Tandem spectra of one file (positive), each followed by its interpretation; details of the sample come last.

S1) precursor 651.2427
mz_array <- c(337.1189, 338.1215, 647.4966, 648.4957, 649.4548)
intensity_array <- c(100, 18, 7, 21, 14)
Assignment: Ranked ion formulas (unconfirmed): C35H39O12+, score 0.11. RT = 468 s

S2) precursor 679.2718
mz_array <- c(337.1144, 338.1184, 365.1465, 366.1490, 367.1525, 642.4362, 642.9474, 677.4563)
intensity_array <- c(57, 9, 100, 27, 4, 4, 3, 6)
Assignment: Ranked ion formulas (unconfirmed): C37H43O12+, score 0.09. RT = 542 s

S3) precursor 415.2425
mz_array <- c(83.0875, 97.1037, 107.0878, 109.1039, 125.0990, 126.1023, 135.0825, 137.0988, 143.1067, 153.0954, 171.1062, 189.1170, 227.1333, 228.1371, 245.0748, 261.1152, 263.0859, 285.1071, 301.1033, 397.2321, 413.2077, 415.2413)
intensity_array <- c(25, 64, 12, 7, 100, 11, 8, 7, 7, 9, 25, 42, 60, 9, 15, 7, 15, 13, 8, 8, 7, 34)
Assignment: By mass alone: 83.0875 C6H11+. RT = 292 s

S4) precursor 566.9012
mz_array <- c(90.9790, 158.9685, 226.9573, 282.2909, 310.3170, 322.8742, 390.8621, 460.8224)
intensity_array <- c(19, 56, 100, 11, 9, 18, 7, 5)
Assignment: Reads as inorganic or metal-containing ion. RT = 573 s

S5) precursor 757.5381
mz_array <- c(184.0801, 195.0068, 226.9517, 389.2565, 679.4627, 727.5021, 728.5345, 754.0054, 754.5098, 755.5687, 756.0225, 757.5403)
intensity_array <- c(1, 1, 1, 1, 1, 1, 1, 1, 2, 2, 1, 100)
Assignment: Best ion formula, uncertain: C40H79NaO9P+. RT = 561 s

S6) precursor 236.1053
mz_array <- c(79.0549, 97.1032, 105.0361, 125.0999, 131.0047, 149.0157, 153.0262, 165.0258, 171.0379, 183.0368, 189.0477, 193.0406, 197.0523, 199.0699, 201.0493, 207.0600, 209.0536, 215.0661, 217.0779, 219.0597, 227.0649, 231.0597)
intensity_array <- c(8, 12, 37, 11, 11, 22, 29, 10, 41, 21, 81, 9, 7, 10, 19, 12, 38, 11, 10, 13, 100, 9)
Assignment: By mass alone: 97.1032 C7H13+, 79.0549 C6H7+. RT = 288 s

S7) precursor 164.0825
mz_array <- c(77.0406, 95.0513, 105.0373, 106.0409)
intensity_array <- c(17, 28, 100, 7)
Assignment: Best ion formula, uncertain: C8H10N3O+. This spectrum alone may not be enough to confirm it. Much of the strong signal is not assigned to this ion. RT = 276 s

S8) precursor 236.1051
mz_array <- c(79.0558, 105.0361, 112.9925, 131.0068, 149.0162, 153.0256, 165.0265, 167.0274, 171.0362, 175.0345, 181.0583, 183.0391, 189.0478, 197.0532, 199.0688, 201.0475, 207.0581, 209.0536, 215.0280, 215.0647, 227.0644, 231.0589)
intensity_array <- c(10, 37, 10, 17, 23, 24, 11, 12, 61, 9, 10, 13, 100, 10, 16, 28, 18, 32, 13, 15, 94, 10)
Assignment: By mass alone: 79.0558 C6H7+. RT = 286 s

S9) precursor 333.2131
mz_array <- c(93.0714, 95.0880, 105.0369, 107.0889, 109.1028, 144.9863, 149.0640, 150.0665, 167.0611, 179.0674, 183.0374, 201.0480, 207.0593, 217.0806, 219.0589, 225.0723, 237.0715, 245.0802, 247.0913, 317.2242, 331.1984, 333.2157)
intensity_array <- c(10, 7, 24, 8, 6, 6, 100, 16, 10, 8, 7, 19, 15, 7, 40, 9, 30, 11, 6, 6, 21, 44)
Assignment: By mass alone: 109.1028 C8H13+, 93.0714 C7H9+. RT = 326 s

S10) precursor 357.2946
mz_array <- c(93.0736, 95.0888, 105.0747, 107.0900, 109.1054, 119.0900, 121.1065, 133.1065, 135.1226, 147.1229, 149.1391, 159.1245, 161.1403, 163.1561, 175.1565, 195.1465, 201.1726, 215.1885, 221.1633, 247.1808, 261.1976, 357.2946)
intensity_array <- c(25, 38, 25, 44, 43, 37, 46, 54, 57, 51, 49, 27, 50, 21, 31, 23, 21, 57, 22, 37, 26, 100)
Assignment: By mass alone: 163.1561 C6H19N4O+, 161.1403 C6H17N4O+, 149.1391 C5H17N4O+. RT = 358 s

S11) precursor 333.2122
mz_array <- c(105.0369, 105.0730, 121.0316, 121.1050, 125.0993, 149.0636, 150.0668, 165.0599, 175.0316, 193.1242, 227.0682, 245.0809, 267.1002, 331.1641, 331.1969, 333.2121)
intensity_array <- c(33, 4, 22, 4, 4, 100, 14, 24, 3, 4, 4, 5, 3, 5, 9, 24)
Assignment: Ranked ion formulas (unconfirmed): C17H33O4S+, score 0.30. RT = 305 s

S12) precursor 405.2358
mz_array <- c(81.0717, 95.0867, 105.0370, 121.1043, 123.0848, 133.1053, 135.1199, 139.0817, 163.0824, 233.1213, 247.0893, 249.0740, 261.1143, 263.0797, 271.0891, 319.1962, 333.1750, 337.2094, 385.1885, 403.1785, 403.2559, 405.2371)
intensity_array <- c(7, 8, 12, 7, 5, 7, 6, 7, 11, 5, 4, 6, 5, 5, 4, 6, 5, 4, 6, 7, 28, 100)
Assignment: By mass alone: 95.0867 C7H11+, 81.0717 C6H9+. RT = 332 s

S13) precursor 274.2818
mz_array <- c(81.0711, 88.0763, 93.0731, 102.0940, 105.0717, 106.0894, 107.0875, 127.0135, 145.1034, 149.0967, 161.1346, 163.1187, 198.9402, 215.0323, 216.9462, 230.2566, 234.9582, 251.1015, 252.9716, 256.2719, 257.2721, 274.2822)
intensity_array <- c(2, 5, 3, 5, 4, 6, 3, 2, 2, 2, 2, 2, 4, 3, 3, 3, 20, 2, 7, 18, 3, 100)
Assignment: Mass differences fit H2O to 256.2719. RT = 315 s

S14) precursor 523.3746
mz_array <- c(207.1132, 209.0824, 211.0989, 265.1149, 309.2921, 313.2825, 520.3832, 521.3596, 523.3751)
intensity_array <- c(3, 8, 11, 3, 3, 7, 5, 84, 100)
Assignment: Ranked ion formulas (unconfirmed): C29H51N2O6+, score 0.35. RT = 514 s

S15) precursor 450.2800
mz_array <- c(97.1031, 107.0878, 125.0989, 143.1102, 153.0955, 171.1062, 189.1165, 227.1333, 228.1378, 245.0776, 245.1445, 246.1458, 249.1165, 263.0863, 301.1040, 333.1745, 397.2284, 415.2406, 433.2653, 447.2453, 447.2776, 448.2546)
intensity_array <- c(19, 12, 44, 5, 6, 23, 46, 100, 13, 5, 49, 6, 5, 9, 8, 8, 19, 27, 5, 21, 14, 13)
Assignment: Mass differences fit H2O + NH3 to 415.2406. By mass alone: 97.1031 C7H13+. RT = 293 s

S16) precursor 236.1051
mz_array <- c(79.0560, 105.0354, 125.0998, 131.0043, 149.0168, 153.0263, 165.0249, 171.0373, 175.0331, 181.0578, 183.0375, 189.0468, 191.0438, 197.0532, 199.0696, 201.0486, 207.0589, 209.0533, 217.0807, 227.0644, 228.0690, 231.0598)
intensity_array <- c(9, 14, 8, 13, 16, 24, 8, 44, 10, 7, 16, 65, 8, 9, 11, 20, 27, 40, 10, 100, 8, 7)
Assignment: By mass alone: 79.0560 C6H7+. RT = 292 s

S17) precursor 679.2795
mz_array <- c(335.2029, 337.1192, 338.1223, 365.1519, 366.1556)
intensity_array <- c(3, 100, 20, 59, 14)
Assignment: Ranked ion formulas (unconfirmed): C30H47O17+, score 0.25; C37H43O12+, score 0.10. RT = 393 s

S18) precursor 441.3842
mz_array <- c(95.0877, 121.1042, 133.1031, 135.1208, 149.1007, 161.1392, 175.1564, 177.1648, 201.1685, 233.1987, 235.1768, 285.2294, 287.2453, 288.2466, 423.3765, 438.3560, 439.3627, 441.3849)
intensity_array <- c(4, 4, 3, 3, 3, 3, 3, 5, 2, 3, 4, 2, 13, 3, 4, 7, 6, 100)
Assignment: Mass differences fit H2O to 423.3765. By mass alone: 161.1392 C6H17N4O+. RT = 533 s

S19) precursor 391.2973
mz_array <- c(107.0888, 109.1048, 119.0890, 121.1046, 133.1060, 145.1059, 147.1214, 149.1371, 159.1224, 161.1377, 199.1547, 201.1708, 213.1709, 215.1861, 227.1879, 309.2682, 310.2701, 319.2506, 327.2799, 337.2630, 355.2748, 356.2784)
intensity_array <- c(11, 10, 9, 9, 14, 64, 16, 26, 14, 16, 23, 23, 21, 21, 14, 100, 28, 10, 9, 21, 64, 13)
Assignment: Mass differences fit 2 H2O to 355.2748, 3 H2O to 337.2630. RT = 338 s

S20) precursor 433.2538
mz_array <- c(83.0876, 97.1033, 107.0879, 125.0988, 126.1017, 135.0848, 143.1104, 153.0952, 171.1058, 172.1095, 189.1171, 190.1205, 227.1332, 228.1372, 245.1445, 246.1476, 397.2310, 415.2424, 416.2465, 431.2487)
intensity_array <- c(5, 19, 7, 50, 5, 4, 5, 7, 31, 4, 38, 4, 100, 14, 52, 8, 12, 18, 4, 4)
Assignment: Mass differences fit H2O to 415.2424, 2 H2O to 397.2310. RT = 289 s

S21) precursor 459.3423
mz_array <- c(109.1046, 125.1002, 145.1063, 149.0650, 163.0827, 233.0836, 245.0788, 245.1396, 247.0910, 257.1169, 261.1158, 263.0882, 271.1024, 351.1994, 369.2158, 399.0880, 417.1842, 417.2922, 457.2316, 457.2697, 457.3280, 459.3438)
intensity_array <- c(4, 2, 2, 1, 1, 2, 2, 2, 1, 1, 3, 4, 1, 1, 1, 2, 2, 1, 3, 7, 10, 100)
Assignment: Mass differences fit C3H6 to 417.2922. RT = 333 s

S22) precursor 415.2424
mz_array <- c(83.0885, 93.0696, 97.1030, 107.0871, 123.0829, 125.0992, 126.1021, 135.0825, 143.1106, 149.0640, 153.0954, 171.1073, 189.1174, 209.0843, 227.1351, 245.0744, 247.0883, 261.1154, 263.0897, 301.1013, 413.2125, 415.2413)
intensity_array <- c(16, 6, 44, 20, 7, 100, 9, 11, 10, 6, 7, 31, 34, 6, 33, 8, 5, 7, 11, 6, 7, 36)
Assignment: By mass alone: 107.0871 C8H11+, 97.1030 C7H13+. RT = 288 s

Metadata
Source: Homo sapiens
Acquired on: impact
This injection: method: C18 RP-UHPLC, positive mode, Bruker Maxis Impact; material: Stool
Data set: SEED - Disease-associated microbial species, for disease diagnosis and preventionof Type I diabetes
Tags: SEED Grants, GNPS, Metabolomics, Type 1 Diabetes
